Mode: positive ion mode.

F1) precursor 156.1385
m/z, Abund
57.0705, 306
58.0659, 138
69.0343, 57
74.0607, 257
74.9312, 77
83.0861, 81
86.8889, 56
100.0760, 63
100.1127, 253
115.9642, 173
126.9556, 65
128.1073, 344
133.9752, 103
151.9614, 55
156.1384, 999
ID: Likely formula C9H17NO ([M+H]+, ion C9H18NO+). This scan alone may not settle the call. Confidence 0.77. Elutes at 5.2 min.
Peaks:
57.0705 = C4H9+ (C5H9NO lost)
58.0659 = C3H8N+ (C6H10O lost)
69.0343 = C4H5O+ (C5H13N lost)
74.0607 = C3H8NO+ (C6H10 lost)
83.0861 = C6H11+ (C3H7NO lost)
100.0760 = C5H10NO+ (C4H8 lost)
100.1127 = C6H14N+ (C3H4O lost)
128.1073 = C7H14NO+ (C2H4 lost)
156.1384 = C9H18NO+ precursor

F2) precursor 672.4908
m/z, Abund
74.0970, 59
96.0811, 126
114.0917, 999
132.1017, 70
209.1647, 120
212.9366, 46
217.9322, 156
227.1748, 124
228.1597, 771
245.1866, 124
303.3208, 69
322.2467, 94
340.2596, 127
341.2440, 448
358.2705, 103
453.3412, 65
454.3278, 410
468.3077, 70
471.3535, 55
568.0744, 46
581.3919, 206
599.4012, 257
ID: By mass alone: 114.0917 C6H12NO+, 96.0811 C6H10N+, 74.0970 C4H12N+. Elutes at 4.6 min.

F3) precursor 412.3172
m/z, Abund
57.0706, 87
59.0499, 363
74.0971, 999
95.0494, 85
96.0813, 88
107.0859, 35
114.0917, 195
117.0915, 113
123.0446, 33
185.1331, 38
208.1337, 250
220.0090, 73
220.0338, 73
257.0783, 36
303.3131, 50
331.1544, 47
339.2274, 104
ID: Ion formula probably C22H42N3O4+. This ion alone may not settle the call. Confidence 0.64. Elutes at 5.4 min.
Peaks:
57.0706 = C4H9+
59.0499 = C3H7O+
74.0971 = C4H12N+
95.0494 = C6H7O+
96.0813 = C6H10N+
114.0917 = C6H12NO+
117.0915 = C6H13O2+
208.1337 = C12H18NO2+

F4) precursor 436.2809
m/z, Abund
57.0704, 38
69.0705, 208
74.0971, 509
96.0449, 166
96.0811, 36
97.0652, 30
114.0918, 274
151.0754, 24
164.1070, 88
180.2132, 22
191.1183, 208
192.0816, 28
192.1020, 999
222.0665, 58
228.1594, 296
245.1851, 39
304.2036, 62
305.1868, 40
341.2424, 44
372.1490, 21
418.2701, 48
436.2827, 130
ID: Likely formula C23H37N3O5 ([M+H]+, ion C23H38N3O5+). Class: Fatty Acyls. Confidence 0.88. Elutes at 4.5 min.
Peaks:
69.0705 = C5H9+
74.0971 = C4H12N+
96.0449 = C5H6NO+
114.0918 = C6H12NO+
164.1070 = C10H14NO+
191.1183 = C11H15N2O+
192.1020 = C11H14NO2+
222.0665 = C13H8N3O+
228.1594 = C12H22NO3+
304.2036 = C17H26N3O2+ (C6H12O3 lost)
305.1868 = C17H25N2O3+ (C6H13NO2 lost)
436.2827 = C23H38N3O5+ precursor

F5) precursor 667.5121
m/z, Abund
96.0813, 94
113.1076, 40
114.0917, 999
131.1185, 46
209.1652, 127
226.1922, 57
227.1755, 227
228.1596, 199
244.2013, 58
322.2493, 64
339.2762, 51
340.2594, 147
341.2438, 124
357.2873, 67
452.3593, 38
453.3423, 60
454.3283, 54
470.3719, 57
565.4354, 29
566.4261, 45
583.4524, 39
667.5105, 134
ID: Ion formula probably C35H67N6O6+. Confidence 0.54. Elutes at 5.3 min.
Structure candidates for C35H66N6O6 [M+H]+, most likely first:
CCCCC(=O)NCCCCCC(=O)NCCCCCC(=O)NCCCCCC(=O)NCCCCCC(=O)NCCCCCC(N)=O (in silico) 0.12
other 0.88
Peaks:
96.0813 = C6H10N+
114.0917 = C6H12NO+
131.1185 = C6H15N2O+
209.1652 = C12H21N2O+
226.1922 = C12H24N3O+
227.1755 = C12H23N2O2+
228.1596 = C12H22NO3+
322.2493 = C18H32N3O2+
339.2762 = C18H35N4O2+
340.2594 = C16H32N6O2+•
357.2873 = C18H37N4O3+
453.3423 = C19H45N6O6+
454.3283 = C24H44N3O5+
470.3719 = C24H48N5O4+ (C11H19NO2 lost)
667.5105 = C35H67N6O6+ precursor

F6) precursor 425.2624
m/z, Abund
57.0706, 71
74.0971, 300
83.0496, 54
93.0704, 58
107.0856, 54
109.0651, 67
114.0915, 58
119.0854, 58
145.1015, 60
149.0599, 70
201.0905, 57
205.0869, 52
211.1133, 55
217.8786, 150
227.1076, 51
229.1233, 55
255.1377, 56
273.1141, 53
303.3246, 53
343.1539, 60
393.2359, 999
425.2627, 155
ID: By mass alone: 145.1015 C11H13+, 114.0915 C6H12NO+, 109.0651 C7H9O+, 107.0856 C8H11+, 93.0704 C7H9+, 83.0496 C5H7O+, 74.0971 C4H12N+. Elutes at 4.7 min.

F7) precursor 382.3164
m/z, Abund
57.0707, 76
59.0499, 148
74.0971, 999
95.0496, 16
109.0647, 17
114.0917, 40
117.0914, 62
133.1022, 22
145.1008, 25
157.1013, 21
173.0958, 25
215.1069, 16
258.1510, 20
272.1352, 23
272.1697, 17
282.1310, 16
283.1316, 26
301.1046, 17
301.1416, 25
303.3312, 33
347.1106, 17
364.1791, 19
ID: By mass alone: 117.0914 C6H13O2+, 74.0971 C4H12N+, 59.0499 C3H7O+. Elutes at 4.7 min.

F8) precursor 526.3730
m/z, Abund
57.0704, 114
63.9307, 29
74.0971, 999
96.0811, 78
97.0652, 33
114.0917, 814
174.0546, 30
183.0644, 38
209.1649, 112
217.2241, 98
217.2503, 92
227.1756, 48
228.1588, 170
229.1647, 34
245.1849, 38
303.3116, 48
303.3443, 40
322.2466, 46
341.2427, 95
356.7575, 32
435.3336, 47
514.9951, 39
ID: By mass alone: 114.0917 C6H12NO+, 96.0811 C6H10N+, 74.0971 C4H12N+, 57.0704 C4H9+. Elutes at 5.5 min.

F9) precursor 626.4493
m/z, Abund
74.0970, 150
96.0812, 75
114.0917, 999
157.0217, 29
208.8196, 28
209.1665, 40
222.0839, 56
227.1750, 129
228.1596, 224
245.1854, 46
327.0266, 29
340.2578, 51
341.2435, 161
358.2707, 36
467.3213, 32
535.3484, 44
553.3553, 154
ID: By mass alone: 114.0917 C6H12NO+, 96.0812 C6H10N+, 74.0970 C4H12N+. Elutes at 4.8 min.

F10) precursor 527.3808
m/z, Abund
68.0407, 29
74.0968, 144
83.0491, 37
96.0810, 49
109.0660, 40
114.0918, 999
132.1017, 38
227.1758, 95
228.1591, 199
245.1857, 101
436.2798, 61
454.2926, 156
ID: Likely formula C27H50N4O6 ([M+H]+, ion C27H51N4O6+). Class: Fatty Acyls. This scan alone may not settle the call. Confidence 0.81. Elutes at 4.9 min.
Peaks:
74.0968 = C4H12N+
96.0810 = C6H10N+
114.0918 = C6H12NO+
227.1758 = C12H23N2O2+
454.2926 = C23H40N3O6+ (C4H11N lost)

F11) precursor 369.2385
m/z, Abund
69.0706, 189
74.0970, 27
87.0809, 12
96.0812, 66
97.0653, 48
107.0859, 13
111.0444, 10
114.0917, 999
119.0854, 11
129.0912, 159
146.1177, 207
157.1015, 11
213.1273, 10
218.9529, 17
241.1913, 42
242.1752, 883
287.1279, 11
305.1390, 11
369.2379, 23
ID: Ion formula probably C19H33N2O5+. Confidence 0.80. Elutes at 4.8 min.
Peaks:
69.0706 = C5H9+
96.0812 = C6H10N+
97.0653 = C6H9O+
114.0917 = C6H12NO+
129.0912 = C7H13O2+
146.1177 = C7H16NO2+
241.1913 = C13H25N2O2+ (C6H8O3 lost)
242.1752 = C13H24NO3+ (C6H9NO2 lost)
369.2379 = C19H33N2O5+ precursor

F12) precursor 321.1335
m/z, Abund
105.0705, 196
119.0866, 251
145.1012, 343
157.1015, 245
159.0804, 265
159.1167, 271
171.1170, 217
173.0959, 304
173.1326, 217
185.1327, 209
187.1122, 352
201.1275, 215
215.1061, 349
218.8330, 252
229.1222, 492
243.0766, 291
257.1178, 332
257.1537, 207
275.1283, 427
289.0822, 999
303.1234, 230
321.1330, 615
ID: Likely formula C17H20O6 ([M+H]+, ion C17H21O6+). Confidence 0.88. Elutes at 4.8 min.
Peaks:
105.0705 = C8H9+
119.0866 = C9H11+
145.1012 = C11H13+ (C6H8O6 lost)
157.1015 = C12H13+ (C5H8O6 lost)
159.0804 = C11H11O+ (C6H10O5 lost)
159.1167 = C12H15+ (C5H6O6 lost)
171.1170 = C13H15+ (C4H6O6 lost)
173.0959 = C12H13O+ (C5H8O5 lost)
173.1326 = C13H17+ (C4H4O6 lost)
185.1327 = C14H17+ (C3H4O6 lost)
187.1122 = C13H15O+ (C4H6O5 lost)
201.1275 = C14H17O+ (C3H4O5 lost)
229.1222 = C15H17O2+ (C2H4O4 lost)
257.1178 = C16H17O3+ (CH2O2 + H2O lost)
275.1283 = C16H19O4+ (CH2O2 lost)
303.1234 = C17H19O5+ (H2O lost)
321.1330 = C17H21O6+ precursor

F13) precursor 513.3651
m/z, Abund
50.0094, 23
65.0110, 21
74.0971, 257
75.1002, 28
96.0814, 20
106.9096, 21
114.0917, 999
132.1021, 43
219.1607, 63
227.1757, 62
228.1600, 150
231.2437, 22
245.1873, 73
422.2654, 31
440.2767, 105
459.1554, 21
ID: Likely formula C26H48N4O6 ([M+H]+, ion C26H49N4O6+). Class: Fatty Acyls. Confidence 0.74. Elutes at 4.5 min.
Structure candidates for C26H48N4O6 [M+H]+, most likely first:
CCCCNC(=O)CCC(=O)NCCCCCC(=O)NCCCCCC(=O)NCCCCCC(=O)O (in silico) 0.07
CC(=O)NCCCCCC(=O)NCCCCCC(=O)NCCCCCC(=O)NCCCCCC(=O)O 0.05
other 0.88
Peaks:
74.0971 = C4H12N+
114.0917 = C6H12NO+
132.1021 = C6H14NO2+
227.1757 = C12H23N2O2+
228.1600 = C12H22NO3+
245.1873 = C12H25N2O3+
440.2767 = C22H38N3O6+ (C4H11N lost)

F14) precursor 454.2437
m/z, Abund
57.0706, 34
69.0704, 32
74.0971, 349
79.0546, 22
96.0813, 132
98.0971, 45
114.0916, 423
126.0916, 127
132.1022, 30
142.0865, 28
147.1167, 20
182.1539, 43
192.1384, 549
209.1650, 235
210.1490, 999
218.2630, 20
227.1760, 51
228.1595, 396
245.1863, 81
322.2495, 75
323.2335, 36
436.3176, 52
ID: By mass alone: 126.0916 C7H12NO+, 114.0916 C6H12NO+, 96.0813 C6H10N+, 74.0971 C4H12N+. Elutes at 5.4 min.

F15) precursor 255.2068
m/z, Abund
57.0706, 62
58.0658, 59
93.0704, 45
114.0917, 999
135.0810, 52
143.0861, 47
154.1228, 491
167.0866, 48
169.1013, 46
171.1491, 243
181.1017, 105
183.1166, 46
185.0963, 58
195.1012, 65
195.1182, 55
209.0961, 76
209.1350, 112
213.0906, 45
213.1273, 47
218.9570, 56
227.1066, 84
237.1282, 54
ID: By mass alone: 154.1228 C9H16NO+, 114.0917 C6H12NO+, 58.0658 C3H8N+. Candidate ion formulas, none certain: C14H27N2O2+ 0.23. Elutes at 4.9 min.

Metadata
Source given for the study: environmental samples
Mass spectrometer: Q Exactive HF
Preparation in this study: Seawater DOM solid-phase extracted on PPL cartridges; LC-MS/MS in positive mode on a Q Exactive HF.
This injection: material: seawater dissolved organic matter; setting: ocean cast 12; extract: PPL solid-phase extraction; method: LC-MS/MS positive mode, Q Exactive HF
Data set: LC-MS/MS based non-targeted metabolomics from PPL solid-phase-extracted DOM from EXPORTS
